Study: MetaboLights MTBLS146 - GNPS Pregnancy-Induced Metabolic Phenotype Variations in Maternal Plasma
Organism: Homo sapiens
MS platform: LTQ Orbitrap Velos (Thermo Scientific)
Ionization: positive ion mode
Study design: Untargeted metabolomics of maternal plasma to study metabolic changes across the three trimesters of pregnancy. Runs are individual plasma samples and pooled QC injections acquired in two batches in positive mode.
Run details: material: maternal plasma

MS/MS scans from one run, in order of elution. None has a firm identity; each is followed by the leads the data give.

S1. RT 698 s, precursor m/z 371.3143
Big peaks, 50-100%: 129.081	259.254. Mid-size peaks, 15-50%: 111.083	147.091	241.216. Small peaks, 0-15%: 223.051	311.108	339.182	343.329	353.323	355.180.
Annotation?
Tentative composition C22H43O4+. A better scan would help confirm this. Much of the strong signal is not assigned to this ion.

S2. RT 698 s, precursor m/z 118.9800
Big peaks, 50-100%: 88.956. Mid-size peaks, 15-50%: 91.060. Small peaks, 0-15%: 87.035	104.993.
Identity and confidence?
Reads as inorganic or metal-containing ion. A better scan would help confirm this. Estimated probability 0.78.

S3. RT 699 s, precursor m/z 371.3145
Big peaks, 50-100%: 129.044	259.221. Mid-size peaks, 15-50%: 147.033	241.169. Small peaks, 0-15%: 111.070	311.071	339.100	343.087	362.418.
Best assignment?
Tentative composition C22H43O4+. A better scan would help confirm this. Much of the strong signal is not assigned to this ion.

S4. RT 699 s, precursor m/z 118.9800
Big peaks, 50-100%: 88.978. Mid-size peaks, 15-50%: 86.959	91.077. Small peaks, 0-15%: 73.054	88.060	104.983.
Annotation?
Reads as inorganic or metal-containing ion. A better scan would help confirm this. Estimated probability 0.78.

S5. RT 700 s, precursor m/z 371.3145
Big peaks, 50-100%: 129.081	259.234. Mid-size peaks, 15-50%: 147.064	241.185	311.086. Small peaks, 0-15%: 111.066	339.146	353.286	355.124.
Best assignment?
Tentative composition C22H43O4+. A better scan would help confirm this. Much of the strong signal is not assigned to this ion.

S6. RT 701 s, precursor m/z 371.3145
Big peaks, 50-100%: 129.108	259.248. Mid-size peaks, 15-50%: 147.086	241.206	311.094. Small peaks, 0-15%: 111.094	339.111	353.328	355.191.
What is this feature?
Tentative composition C22H43O4+. A better scan would help confirm this. Much of the strong signal is not assigned to this ion.

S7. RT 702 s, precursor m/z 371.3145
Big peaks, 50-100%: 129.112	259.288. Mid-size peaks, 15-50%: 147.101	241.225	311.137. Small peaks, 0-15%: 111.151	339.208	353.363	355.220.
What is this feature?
Tentative composition C22H43O4+. A better scan would help confirm this. Much of the strong signal is not assigned to this ion.

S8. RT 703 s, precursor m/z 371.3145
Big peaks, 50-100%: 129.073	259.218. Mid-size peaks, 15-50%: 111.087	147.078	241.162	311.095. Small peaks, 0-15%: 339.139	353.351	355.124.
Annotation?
Tentative composition C22H43O4+. A better scan would help confirm this. Much of the strong signal is not assigned to this ion.

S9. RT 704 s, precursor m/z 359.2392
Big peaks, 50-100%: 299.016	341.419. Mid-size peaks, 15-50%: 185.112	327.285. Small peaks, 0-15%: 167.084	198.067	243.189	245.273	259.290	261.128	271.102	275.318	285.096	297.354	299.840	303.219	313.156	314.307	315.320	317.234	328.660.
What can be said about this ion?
Reads as siloxane background ion. A better scan would help confirm this. Estimated probability 0.93.

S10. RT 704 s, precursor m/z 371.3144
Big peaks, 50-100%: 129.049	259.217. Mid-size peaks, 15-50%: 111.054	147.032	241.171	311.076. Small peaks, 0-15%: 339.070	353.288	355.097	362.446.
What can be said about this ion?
Tentative composition C22H43O4+. A better scan would help confirm this. Much of the strong signal is not assigned to this ion.

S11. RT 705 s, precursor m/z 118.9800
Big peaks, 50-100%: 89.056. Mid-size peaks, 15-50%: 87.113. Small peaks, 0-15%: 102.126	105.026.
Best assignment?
Reads as inorganic or metal-containing ion. A better scan would help confirm this. Estimated probability 0.78.

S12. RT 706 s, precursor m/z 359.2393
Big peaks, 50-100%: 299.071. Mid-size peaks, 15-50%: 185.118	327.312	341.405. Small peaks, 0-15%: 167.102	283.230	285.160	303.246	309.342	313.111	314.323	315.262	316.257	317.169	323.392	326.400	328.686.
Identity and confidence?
Reads as siloxane background ion. A better scan would help confirm this. Estimated probability 0.93.

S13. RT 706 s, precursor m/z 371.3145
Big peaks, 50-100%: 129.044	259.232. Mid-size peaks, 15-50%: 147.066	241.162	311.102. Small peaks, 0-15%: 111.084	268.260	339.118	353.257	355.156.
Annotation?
Tentative composition C22H43O4+. A better scan would help confirm this. Much of the strong signal is not assigned to this ion.

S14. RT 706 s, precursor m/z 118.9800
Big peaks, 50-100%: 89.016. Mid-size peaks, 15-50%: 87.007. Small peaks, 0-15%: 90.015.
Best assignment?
Reads as inorganic or metal-containing ion. A better scan would help confirm this. Estimated probability 0.78.

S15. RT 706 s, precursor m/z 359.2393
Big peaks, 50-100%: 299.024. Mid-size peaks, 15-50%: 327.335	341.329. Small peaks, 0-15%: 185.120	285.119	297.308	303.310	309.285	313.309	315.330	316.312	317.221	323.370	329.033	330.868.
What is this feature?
Reads as siloxane background ion. A better scan would help confirm this. Estimated probability 0.93.

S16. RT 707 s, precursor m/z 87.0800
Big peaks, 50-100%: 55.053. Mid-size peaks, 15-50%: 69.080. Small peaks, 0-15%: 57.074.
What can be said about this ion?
Tentative composition C5H11O+. A better scan would help confirm this. Estimated probability 0.83.
Fragment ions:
- 55.053 C4H7+ (CH4O lost)
Structure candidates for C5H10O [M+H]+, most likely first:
- 2-methylbutanal, CCC(C)C=O: 0.18
- Methyl isopropyl ketone, CC(=O)C(C)C: 0.03
- not listed: 0.79
